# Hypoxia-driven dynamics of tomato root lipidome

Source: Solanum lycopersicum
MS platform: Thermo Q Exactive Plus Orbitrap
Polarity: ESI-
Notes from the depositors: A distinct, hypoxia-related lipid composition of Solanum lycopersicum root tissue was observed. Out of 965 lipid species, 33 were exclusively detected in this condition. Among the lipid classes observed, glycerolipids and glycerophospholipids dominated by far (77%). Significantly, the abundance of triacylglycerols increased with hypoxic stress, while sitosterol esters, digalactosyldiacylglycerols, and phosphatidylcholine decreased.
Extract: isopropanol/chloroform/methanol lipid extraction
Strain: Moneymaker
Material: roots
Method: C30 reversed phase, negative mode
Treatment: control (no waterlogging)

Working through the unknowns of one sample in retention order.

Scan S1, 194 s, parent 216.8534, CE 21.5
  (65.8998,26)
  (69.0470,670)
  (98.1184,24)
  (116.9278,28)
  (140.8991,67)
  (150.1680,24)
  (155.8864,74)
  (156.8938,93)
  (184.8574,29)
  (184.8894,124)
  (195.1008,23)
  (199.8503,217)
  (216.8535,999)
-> Reads as inorganic or metal-containing ion.

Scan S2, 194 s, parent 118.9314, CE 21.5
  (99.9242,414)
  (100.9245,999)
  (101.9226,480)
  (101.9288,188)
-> Reads as inorganic or metal-containing ion. The spectrum may be mixed.

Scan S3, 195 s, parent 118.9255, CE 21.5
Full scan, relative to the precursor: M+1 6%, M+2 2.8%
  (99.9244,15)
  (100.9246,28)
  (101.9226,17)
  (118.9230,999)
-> Reads as inorganic or metal-containing ion.
